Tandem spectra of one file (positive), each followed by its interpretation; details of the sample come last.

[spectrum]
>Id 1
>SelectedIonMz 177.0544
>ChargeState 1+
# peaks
88.9688,18%
91.0547,18% = C7H7+ loss of C3H2O3
93.0703,48% = C7H9+ loss of C3O3
107.9506,16%
121.0649,27% = C8H9O+ loss of C2O2
128.9508,75%
135.9453,30%
146.9612,17%
149.0596,100% = C9H9O2+ loss of CO
177.0544,61% = C10H9O3+ precursor
Call: Ion formula probably C10H9O3+. Confidence 0.72. Retention time: 0.9 min.

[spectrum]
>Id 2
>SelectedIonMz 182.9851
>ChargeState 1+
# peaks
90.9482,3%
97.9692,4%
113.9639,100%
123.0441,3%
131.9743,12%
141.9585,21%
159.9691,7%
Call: Likely inorganic or metal-containing ion. Confidence 0.80. Retention time: 1.0 min.

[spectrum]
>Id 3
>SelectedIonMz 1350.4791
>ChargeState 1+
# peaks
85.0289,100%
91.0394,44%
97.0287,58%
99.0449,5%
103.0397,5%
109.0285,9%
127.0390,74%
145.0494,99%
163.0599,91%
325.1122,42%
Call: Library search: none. Formula: undetermined. Fragments with one fitting formula: 127.0390 C6H7O3+, 109.0285 C6H5O2+, 97.0287 C5H5O2+, 91.0394 C3H7O3+, 85.0289 C4H5O2+. Retention time: 0.7 min.

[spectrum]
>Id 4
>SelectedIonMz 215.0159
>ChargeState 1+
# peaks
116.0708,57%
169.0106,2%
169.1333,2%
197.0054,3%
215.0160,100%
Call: The ion is C6H8NaO7+. Retention time: 0.8 min.

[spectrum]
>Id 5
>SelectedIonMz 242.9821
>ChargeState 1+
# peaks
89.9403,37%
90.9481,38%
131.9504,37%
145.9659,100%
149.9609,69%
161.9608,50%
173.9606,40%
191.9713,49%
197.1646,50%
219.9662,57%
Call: Likely inorganic or metal-containing ion. Confidence 0.80. Retention time: 1.0 min.

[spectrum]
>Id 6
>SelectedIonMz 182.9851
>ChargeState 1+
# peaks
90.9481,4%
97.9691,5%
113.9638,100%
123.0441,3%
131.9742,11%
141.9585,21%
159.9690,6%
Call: Likely inorganic or metal-containing ion. Confidence 0.80. Retention time: 0.5 min.

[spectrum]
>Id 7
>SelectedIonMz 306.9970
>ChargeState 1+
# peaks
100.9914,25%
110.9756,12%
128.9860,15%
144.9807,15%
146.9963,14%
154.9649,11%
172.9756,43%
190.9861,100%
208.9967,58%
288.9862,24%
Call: Probably not a sample metabolite as such: calcium adduct ion, CaC8H11O10+. Confidence 0.92. Retention time: 0.7 min.

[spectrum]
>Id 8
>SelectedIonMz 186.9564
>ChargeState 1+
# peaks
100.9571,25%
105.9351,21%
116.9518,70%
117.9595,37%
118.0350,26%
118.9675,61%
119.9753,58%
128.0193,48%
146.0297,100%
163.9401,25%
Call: Likely inorganic or metal-containing ion. Confidence 0.80. Retention time: 0.5 min.

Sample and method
Organism or sample type: Stachytarpheta cayennensis
Acquired on: Q Exactive
Sample: extract: methanol-water (4:1); latitude and longitude as deposited: 21.62 N, 158.01 W; material: plant; method: C18 reverse phase, positive mode, Q Exactive
Dataset: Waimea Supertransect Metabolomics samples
